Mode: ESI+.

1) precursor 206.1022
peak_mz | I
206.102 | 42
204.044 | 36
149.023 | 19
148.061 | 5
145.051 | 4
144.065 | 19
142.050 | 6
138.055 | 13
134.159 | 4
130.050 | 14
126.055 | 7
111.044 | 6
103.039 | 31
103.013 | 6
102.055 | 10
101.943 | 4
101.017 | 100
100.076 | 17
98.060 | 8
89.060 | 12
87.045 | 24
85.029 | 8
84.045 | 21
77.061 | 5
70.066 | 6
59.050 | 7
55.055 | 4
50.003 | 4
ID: Likely formula C8H15NO5 ([M+H]+, ion C8H16NO5+). Eluted at 56 s. Collision energy 30.

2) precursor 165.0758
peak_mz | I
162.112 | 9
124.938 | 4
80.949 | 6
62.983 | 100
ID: Ion formula probably C6H13O5+. A better scan would help confirm this. Eluted at 58 s. Collision energy 30.

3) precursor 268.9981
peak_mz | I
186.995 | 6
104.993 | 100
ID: Likely salt cluster ion: C6H9O6Na4+. (p = 0.97). Eluted at 59 s. Collision energy 30.

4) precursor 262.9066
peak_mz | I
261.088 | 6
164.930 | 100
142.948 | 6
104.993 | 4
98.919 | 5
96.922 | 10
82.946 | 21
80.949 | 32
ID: Likely inorganic or metal-containing ion. (p = 0.80). Eluted at 59 s. Collision energy 30.

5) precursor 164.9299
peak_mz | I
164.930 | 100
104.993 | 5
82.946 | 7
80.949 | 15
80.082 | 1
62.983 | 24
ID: Likely inorganic or metal-containing ion. (p = 0.80). Eluted at 59 s. Collision energy 30.

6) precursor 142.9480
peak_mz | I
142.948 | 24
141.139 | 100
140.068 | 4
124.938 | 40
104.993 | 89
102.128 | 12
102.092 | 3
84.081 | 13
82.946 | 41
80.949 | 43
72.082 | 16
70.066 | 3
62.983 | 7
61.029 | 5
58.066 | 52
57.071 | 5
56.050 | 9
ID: Precursor loses H2O to 124.938. Eluted at 60 s. Collision energy 30.

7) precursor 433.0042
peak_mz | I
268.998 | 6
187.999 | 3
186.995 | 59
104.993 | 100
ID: Likely salt cluster ion: C10H15O10Na6+. (p = 0.87). Eluted at 60 s. Collision energy 30.

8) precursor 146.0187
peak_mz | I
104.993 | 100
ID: Likely salt cluster ion: C4H6NO2Na2+. (p = 0.97). Eluted at 60 s. Collision energy 30.

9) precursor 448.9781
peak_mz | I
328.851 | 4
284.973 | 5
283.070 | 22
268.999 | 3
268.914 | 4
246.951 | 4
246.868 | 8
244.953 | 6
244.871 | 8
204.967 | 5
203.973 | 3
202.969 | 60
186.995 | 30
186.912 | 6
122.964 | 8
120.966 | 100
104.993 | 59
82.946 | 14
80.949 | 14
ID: Likely inorganic or metal-containing ion. (p = 0.80). Eluted at 60 s. Collision energy 30.

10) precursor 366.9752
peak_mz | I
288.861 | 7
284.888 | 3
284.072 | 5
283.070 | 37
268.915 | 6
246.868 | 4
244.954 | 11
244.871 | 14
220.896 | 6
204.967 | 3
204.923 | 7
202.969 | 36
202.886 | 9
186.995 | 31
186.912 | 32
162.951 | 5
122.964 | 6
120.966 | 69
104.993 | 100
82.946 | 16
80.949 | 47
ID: Likely inorganic or metal-containing ion. (p = 0.80). Eluted at 60 s. Collision energy 30.

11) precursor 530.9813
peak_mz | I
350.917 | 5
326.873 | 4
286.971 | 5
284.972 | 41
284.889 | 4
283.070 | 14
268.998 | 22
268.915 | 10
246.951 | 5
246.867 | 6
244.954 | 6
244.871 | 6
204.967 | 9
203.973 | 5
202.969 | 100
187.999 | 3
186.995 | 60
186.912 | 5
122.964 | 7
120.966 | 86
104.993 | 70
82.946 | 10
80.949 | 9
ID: Likely inorganic or metal-containing ion. (p = 0.80). Eluted at 60 s. Collision energy 30.

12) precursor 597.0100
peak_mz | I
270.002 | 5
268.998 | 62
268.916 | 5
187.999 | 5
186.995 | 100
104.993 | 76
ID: Likely salt cluster ion: C14H21O14Na8+. (p = 0.92). Eluted at 61 s. Collision energy 30.

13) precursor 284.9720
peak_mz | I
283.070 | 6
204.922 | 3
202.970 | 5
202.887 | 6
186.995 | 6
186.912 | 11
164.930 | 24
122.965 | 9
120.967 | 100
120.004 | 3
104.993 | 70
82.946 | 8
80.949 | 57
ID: Likely inorganic or metal-containing ion. (p = 0.80). Eluted at 62 s. Collision energy 30.

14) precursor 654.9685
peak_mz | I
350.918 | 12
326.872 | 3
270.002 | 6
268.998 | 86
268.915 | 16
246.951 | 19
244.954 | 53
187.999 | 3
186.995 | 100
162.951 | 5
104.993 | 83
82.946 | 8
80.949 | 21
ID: Likely salt cluster ion: C14H21O14ClNa9+. (p = 0.92). Eluted at 62 s. Collision energy 30.

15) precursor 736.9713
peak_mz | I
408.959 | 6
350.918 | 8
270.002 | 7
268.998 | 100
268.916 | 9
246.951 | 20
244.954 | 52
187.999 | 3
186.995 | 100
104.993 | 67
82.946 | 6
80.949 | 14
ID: Likely salt cluster ion: C16H24O16ClNa10+. (p = 0.80). Eluted at 62 s. Collision energy 30.

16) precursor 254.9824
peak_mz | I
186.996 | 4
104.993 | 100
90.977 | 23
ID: Likely salt cluster ion: C5H7O6Na4+. (p = 0.97). Eluted at 62 s. Collision energy 30.

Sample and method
Organism: Homo sapiens
Instrument: Thermo Q Exactive Orbitrap
Study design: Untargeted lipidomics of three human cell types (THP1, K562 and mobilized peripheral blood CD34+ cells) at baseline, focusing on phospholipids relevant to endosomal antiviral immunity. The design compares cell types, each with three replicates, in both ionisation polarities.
Material: cultured cells
Genotype: IFITM3 overexpression
Strain: K562
Sample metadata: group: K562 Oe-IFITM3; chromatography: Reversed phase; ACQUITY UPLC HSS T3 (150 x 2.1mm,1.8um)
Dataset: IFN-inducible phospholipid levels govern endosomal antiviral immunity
